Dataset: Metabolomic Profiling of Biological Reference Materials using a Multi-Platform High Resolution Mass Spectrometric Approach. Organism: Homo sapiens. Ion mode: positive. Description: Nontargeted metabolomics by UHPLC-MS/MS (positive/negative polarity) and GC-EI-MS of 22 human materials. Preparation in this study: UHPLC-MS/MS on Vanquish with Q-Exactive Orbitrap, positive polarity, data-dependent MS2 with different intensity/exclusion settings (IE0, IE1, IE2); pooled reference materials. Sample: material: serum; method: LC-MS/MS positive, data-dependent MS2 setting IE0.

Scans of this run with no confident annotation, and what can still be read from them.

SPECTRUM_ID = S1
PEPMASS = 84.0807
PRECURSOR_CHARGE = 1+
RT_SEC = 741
[84.081, 999] [C5H10N+ (precursor)]
[65.686, 188]
[59.142, 189]
[56.266, 167]
[56.050, 820] [C3H6N+ (C2H4 lost)]
[50.624, 173]
Likely formula C5H9N ([M+H]+, ion C5H10N+). This scan alone may not settle the call.
Ranked candidates for C5H9N [M+H]+: Pentanenitrile, CCCCC#N, p=31%; 2-Methylbutyronitrile, CCC(C)C#N, p=5%; 1-methyl-1-azaspiro[2.2]pentane, CN1CC12CC2, p=4%; none of these, p=60%

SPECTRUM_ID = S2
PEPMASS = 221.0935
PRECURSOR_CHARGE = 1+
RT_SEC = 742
[221.094, 393] [C11H18KO2+ (precursor)]
[127.058, 45]
[103.031, 96]
[101.060, 42] [C5H9O2+]
[85.065, 206] [C5H9O+]
[73.065, 999] [C4H9O+]
[55.055, 84] [C4H7+]
Tentative composition C11H18KO2+. This ion alone may not settle the call.

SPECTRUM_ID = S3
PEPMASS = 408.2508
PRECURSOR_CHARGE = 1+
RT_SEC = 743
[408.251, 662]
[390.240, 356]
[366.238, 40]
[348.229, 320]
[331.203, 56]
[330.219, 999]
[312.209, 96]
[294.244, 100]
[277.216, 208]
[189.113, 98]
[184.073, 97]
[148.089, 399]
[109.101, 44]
Tentative formulas, best first: C19H39NO6P+ 0.79. The first would be C19H38NO6P as [M+H]+. Under C19H39NO6P+: assigned ions: 390.240 C19H37NO5P+, 348.229 C17H35NO4P+, 331.203 C17H32O4P+, 330.219 C17H33NO3P+, 277.216 C18H29O2+, 184.073 C5H15NO4P+, 109.101 C8H13+. Losses from the precursor: H2O to 390.240, C2H4O2 to 348.229.

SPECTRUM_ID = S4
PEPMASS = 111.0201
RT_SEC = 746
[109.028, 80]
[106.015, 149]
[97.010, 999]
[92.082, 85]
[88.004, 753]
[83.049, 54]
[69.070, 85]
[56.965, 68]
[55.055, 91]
Tentative composition C4H8KO+. This ion alone may not settle the call. Much of the strong signal is not assigned to this ion.

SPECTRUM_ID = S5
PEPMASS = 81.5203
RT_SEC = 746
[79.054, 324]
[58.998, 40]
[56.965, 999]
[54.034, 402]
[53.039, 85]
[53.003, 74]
Not annotated.

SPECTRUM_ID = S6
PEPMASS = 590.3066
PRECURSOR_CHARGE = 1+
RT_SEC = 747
[590.308, 999] [C28H49NO10P+ (precursor)]
[572.297, 16] [C28H47NO9P+ (H2O lost)]
[541.869, 8]
[407.235, 8] [C23H36O4P+]
[235.036, 17] [C8H12O6P+]
[184.073, 145] [C5H15NO4P+]
[181.026, 12] [C5H10O5P+]
[163.015, 16] [C5H8O4P+]
[124.999, 22] [C2H6O4P+]
[104.107, 16] [C5H14NO+]
[86.096, 183] [C5H12N+]
[81.034, 8] [C5H5O+]
[72.081, 10] [C4H10N+]
Tentative composition C28H49NO10P+.

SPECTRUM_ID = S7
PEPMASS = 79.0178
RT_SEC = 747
[76.515, 67]
[71.013, 52]
[67.510, 75]
[56.965, 299]
[55.018, 435]
[54.010, 53]
[53.998, 49]
[53.039, 40]
[53.003, 999] [C3HO+ (C2H2 lost)]
[52.031, 217]
[51.023, 46] [C4H3+ (CO lost)]
Composition C5H3O+; not identified further. May be an in-source fragment.

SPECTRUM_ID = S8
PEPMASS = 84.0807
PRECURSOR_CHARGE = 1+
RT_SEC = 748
[84.081, 647] [C5H10N+ (precursor)]
[67.050, 189]
[56.904, 172]
[56.050, 999] [C3H6N+ (C2H4 lost)]
Likely formula C5H9N ([M+H]+, ion C5H10N+).
Ranked candidates for C5H9N [M+H]+: 1,2,3,6-Tetrahydropyridine, C1=CCNCC1, p=26%; 2-Methylbutyronitrile, CCC(C)C#N, p=4%; 3-methylbut-3-en-1-imine, C=C(C)CC=N, p=4%; none of these, p=66%

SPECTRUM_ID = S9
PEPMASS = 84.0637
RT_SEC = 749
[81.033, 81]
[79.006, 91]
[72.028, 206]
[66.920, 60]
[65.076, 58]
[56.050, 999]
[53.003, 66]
Likely formula C4H6N2 ([M+H]+, ion C4H7N2+). What was isolated is the M+1 isotope of that ion.

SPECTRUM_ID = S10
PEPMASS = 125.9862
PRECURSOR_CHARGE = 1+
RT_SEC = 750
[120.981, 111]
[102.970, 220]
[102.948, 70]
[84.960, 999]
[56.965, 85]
Reads as calcium adduct ion (CaC3H4NO2+).

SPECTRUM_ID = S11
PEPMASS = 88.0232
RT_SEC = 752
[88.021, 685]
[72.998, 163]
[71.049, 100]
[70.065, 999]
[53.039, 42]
Unassigned.

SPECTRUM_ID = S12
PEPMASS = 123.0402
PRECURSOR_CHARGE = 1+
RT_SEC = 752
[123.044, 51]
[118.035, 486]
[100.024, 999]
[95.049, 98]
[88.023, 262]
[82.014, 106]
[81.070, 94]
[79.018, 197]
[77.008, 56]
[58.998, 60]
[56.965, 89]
Reads as magnesium adduct ion (MgC4H7N2O+).

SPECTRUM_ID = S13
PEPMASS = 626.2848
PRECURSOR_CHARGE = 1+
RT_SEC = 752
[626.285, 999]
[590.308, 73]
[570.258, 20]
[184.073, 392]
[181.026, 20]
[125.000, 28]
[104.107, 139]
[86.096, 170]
Losses from the precursor: HCl to 590.308. Low-mass fragments fit 104.107 C5H14NO+, 86.096 C5H12N+.

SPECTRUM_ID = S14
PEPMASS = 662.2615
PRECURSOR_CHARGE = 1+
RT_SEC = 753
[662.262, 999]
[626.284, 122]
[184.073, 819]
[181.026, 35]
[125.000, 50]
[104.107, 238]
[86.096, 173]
Losses from the precursor: HCl to 626.284. Low-mass fragments fit 104.107 C5H14NO+, 86.096 C5H12N+.

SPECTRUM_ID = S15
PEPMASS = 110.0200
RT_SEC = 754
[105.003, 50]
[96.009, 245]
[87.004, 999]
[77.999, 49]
Reads as magnesium adduct ion (MgC2H4N3O+).

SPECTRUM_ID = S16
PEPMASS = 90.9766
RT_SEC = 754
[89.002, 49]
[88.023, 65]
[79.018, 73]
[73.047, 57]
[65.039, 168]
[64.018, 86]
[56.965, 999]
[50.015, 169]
Not annotated.

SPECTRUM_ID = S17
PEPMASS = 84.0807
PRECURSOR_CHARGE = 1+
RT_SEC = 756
[84.081, 815] [C5H10N+ (precursor)]
[70.521, 203]
[56.050, 999] [C3H6N+ (C2H4 lost)]
[54.172, 175]
[54.169, 199]
Likely formula C5H9N ([M+H]+, ion C5H10N+). This scan alone may not settle the call.
Ranked candidates for C5H9N [M+H]+: 2-Methylbutyronitrile, CCC(C)C#N, p=13%; 1-methyl-1-azaspiro[2.2]pentane, CN1CC12CC2, p=3%; N-ethylcyclopropen-1-amine, CCNC1=CC1, p=3%; none of these, p=81%

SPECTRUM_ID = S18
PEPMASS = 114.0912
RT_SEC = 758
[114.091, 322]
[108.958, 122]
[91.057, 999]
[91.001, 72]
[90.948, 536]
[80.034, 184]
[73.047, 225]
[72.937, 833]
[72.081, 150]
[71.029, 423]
Composition C6H12NO+; not identified further. This ion alone may not settle the call. Much of the strong signal is not assigned to this ion.

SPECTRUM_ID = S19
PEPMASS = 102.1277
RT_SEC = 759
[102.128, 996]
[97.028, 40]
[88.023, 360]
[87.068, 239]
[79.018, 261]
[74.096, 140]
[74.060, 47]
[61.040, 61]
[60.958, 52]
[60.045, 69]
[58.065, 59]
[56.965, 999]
Tentative composition C6H16N+. Much of the strong signal is not assigned to this ion.

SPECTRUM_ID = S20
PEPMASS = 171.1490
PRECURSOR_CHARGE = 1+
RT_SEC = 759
[171.149, 999] [C9H19N2O+ (precursor)]
[89.071, 466] [C3H9N2O+ (C6H10 lost)]
[83.085, 49] [C6H11+ (C3H8N2O lost)]
[72.044, 225] [C3H6NO+ (C6H13N lost)]
Likely formula C9H18N2O ([M+H]+, ion C9H19N2O+).
Ranked candidates for C9H18N2O [M+H]+: 3-Cyclohexyl-1,1-dimethylurea, CN(C)C(=O)NC1CCCCC1, p=28%; none of these, p=72%

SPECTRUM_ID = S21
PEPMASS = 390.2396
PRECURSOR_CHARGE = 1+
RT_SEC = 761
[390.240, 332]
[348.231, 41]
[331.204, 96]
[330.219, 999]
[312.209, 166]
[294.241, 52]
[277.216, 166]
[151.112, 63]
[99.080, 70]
Tentative formulas, best first: C19H37NO5P+ 0.47. Losses from the precursor: C2H4O2 to 330.219. Low-mass fragments fit 151.112 C10H15O+, 99.080 C6H11O+.

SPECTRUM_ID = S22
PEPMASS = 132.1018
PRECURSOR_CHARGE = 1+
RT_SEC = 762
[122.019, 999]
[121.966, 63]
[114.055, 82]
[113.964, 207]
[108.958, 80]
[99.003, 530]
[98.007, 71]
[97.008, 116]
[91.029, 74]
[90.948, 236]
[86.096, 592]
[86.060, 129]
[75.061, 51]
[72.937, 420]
Likely formula C6H13NO2 ([M+H]+, ion C6H14NO2+). Much of the strong signal is not assigned to this ion.

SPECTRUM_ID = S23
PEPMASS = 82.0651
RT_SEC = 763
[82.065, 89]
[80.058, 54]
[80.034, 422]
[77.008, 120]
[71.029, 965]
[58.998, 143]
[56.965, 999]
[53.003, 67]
Composition C5H8N+; not identified further. This ion alone may not settle the call. Much of the strong signal is not assigned to this ion.

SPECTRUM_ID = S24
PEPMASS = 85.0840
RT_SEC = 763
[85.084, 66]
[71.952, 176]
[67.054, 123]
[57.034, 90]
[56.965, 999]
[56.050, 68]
Composition C5H10N+; not identified further. What was isolated is the M+1 isotope of that ion.

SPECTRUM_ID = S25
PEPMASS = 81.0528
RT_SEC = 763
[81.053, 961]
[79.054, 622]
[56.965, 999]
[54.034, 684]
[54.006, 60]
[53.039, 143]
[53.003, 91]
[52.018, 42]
Unknown.

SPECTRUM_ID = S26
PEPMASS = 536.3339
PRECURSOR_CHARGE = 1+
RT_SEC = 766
[536.335, 999] [C26H51NO8P+ (precursor)]
[459.249, 13] [C23H40O7P+ (C3H11NO lost)]
[184.073, 247] [C5H15NO4P+]
[181.027, 10] [C5H10O5P+]
[163.016, 27] [C5H8O4P+]
[125.000, 25] [C2H6O4P+]
[104.107, 24] [C5H14NO+]
[92.080, 11]
[86.096, 146] [C5H12N+]
Likely formula C26H50NO8P ([M+H]+, ion C26H51NO8P+). Class: Glycerophospholipids.

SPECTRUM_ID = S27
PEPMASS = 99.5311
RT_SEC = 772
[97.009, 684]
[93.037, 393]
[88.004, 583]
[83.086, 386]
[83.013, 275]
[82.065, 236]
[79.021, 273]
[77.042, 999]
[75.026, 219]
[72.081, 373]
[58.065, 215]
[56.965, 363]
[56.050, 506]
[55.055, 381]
No confident match or formula.

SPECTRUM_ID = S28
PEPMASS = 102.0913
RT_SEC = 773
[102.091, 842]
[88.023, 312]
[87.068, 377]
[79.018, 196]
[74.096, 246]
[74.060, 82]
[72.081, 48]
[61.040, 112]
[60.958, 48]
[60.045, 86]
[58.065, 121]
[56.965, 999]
Composition C5H12NO+; not identified further.

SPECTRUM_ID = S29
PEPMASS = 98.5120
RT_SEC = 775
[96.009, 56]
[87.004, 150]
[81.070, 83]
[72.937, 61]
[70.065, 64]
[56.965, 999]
Not annotated.
